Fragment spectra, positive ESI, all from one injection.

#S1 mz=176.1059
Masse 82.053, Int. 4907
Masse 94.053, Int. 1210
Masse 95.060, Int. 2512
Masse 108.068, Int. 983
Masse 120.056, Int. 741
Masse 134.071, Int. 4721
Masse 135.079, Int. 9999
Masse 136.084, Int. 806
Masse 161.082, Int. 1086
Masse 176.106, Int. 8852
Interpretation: By mass alone: 120.056 C6H6N3+. Eluted at 9.5 min.

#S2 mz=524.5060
Masse 81.070, Int. 3320 <C6H9+>
Masse 83.086, Int. 2312 <C6H11+>
Masse 95.086, Int. 3498 <C7H11+>
Masse 97.101, Int. 1763 <C7H13+>
Masse 109.103, Int. 1936
Masse 252.269, Int. 1949 <C17H34N+>
Masse 270.279, Int. 3713 <C17H36NO+>
Masse 284.299, Int. 1332
Masse 506.494, Int. 9999 <C33H64NO2+ (H2O lost)>
Masse 507.498, Int. 4899
Interpretation: Probably Cer 33:1;O2, C33H65NO3, as [M+H]+. This scan alone may not settle the call. Eluted at 9.5 min.

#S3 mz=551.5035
Masse 81.070, Int. 3554 <C6H9+>
Masse 83.086, Int. 2629 <C6H11+>
Masse 85.101, Int. 3298 <C6H13+>
Masse 95.086, Int. 5795 <C7H11+>
Masse 97.101, Int. 1764 <C7H13+>
Masse 109.101, Int. 3054 <C8H13+>
Masse 123.117, Int. 1775
Masse 239.237, Int. 1271 <C16H31O+>
Masse 447.347, Int. 1122
Masse 551.504, Int. 9999 <C35H67O4+ precursor>
Interpretation: Best ion formula, uncertain: C35H67O4+. Eluted at 9.4 min.

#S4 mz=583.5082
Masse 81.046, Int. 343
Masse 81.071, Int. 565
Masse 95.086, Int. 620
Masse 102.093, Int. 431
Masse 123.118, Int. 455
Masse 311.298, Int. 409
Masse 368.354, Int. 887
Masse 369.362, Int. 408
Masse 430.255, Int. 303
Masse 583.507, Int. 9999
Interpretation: By mass alone: 95.086 C7H11+, 81.046 C4H5N2+. Eluted at 9.5 min.

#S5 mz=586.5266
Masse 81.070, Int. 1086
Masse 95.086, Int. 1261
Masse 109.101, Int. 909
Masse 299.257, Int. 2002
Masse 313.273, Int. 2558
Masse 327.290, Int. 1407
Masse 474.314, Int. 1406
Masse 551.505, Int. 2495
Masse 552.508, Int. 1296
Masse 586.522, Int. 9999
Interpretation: By mass alone: 109.101 C8H13+, 95.086 C7H11+, 81.070 C6H9+. Eluted at 9.4 min.

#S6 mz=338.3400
Masse 81.070, Int. 4953 <C6H9+>
Masse 83.086, Int. 9374 <C6H11+>
Masse 85.101, Int. 3391 <C6H13+>
Masse 95.086, Int. 5097 <C7H11+>
Masse 97.101, Int. 9999 <C7H13+>
Masse 109.101, Int. 3669 <C8H13+>
Masse 111.117, Int. 4504 <C8H15+>
Masse 135.117, Int. 3161
Masse 298.274, Int. 3120
Masse 338.342, Int. 6718 <C22H44NO+ precursor>
Interpretation: Ion C22H44NO+, likely [M+H]+ of C22H43NO; structure open. Class: Fatty Acyls. Eluted at 9.4 min.

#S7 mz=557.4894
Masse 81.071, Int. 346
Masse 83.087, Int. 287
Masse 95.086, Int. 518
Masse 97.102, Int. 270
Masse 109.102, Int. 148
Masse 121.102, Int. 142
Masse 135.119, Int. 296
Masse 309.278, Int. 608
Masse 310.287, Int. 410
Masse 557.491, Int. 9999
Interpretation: Ranked ion formulas (unconfirmed): C32H65N2O5+, score 0.27. By mass alone: 109.102 C8H13+, 95.086 C7H11+. Eluted at 9.5 min.

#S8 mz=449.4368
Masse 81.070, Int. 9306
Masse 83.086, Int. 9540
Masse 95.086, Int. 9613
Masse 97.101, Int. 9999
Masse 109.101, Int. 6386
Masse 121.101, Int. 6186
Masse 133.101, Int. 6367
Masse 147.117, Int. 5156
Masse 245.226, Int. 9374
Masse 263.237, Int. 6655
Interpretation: Ranked ion formulas (unconfirmed): C30H57O2+, score 0.46. By mass alone: 147.117 C11H15+, 133.101 C10H13+, 109.101 C8H13+, 97.101 C7H13+, 95.086 C7H11+, 83.086 C6H11+, 81.070 C6H9+. Eluted at 9.4 min.

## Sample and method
Listed for the study as a whole: Homo sapiens, Propionibacterium acnes
Instrument: Q Exactive
Preparation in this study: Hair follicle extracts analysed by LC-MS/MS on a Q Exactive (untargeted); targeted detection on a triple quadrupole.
Dataset: hair follicles propimycin detection
